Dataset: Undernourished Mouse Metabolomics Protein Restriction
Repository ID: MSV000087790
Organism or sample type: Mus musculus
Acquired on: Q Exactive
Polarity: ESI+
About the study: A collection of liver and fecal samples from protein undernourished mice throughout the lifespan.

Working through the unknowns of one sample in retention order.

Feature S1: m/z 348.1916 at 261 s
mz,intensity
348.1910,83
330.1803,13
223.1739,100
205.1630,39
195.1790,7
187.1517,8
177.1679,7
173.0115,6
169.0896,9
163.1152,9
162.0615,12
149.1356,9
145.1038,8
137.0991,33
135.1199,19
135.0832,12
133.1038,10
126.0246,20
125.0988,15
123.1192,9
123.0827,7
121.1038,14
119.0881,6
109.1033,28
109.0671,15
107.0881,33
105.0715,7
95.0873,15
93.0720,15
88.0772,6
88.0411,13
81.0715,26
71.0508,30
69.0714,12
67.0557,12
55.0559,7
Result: Tentative composition C18H26N3O4+. Another ion of the same compound would help confirm this. Some main peaks are unassigned, so the spectrum may be mixed.

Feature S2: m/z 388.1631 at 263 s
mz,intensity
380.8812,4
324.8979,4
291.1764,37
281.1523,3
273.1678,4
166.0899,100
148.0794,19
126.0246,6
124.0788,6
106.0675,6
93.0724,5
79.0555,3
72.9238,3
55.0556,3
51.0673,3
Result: Tentative composition C18H27KN3O4+. Another ion of the same compound would help confirm this. Some main peaks are unassigned, so the spectrum may be mixed.

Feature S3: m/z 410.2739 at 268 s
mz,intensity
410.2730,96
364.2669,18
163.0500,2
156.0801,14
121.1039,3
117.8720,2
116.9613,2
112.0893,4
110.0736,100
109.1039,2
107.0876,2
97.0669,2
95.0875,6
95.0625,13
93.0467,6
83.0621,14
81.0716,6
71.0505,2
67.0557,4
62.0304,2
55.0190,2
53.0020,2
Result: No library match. Formula: undetermined. Neutral losses: CH2O2 to 364.2669. By mass alone: 156.0801 C11H10N+.

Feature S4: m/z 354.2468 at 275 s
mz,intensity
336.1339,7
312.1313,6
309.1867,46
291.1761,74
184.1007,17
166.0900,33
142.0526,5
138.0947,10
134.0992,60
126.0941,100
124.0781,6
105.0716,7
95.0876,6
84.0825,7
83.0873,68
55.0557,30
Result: Tentative composition C19H33N2O4+. The selected precursor is its M+1 isotope peak.

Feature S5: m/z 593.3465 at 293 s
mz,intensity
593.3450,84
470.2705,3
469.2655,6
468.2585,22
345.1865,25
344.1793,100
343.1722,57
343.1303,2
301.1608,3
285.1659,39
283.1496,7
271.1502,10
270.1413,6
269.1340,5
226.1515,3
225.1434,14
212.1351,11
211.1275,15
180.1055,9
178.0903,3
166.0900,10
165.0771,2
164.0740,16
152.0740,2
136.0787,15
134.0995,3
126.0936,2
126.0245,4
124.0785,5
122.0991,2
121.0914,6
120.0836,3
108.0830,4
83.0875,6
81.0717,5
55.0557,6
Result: Tentative composition C28H53N2O9S+. Another ion of the same compound would help confirm this. Estimated probability 0.69.
Annotated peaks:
  136.0787 C5H14NOS+
  164.0740 C6H14NO2S+
  166.0900 C6H16NO2S+
  180.1055 C7H18NO2S+
  225.1434 C8H21N2O5+
  269.1340 C9H21N2O7+
  283.1496 C10H23N2O7+
  345.1865 C12H29N2O9+
  593.3450 C28H53N2O9S+ (precursor)

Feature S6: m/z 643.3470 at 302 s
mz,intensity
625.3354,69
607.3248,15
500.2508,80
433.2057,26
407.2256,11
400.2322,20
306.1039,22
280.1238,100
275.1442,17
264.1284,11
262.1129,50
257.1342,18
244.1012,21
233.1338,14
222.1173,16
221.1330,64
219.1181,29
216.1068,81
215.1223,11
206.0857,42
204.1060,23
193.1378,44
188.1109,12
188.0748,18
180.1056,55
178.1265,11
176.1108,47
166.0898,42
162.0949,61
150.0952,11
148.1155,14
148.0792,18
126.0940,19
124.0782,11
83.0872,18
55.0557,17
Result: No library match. Formula: undetermined. Neutral losses: H2O to 625.3354, 2 H2O to 607.3248.

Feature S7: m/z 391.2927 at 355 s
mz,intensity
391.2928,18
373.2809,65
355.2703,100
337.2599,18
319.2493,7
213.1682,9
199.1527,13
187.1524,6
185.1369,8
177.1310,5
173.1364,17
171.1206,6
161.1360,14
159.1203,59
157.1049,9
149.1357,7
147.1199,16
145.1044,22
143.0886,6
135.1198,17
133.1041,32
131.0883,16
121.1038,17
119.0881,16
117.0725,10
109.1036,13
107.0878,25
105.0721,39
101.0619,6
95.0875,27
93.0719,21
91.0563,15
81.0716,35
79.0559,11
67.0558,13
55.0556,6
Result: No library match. Formula: undetermined. Neutral losses: H2O to 373.2809, 2 H2O to 355.2703, 3 H2O to 337.2599.

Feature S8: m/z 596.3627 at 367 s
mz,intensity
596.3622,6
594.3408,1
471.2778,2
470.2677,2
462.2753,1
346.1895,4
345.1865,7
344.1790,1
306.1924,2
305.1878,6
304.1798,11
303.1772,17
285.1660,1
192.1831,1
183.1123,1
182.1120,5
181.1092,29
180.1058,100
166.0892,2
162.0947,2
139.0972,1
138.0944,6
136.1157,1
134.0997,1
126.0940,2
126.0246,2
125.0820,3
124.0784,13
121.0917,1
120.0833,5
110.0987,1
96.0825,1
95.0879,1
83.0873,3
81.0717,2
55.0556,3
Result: Tentative composition C28H54NO12+. This spectrum alone may not be enough to confirm it. Some main peaks are unassigned, so the spectrum may be mixed.

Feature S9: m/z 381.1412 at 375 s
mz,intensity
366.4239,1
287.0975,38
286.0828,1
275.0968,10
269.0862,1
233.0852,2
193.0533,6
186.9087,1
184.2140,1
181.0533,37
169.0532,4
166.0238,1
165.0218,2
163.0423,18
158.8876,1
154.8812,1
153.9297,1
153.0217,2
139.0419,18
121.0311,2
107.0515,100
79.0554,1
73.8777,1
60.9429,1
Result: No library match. Formula candidates: C17H25N4O2S2+ (68% of fragment height).

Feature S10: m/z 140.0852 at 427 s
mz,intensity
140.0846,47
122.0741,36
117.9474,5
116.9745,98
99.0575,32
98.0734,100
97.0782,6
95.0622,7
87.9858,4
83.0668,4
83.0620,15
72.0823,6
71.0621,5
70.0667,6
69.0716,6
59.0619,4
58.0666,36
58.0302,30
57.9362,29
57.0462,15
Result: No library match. Formula: undetermined. Neutral losses: H2O to 122.0741, C2H2O to 98.0734.

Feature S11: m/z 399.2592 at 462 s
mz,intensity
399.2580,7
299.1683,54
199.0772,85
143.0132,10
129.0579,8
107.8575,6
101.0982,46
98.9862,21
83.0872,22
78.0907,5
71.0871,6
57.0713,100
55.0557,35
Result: Tentative composition C19H35N4O5+. This spectrum alone may not be enough to confirm it.

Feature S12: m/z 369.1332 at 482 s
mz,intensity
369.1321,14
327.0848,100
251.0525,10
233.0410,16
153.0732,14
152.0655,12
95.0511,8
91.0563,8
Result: Tentative composition C21H21O6+. Estimated probability 0.66.
Annotated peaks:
  327.0848 C18H15O6+ (C3H6 lost)
  369.1321 C21H21O6+ (precursor)

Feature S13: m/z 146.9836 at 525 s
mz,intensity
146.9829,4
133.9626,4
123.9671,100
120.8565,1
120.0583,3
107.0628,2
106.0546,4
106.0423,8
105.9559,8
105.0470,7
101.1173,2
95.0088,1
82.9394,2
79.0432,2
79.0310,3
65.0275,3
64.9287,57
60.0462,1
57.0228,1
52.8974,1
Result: Reads as inorganic or metal-containing ion. Estimated probability 0.80.
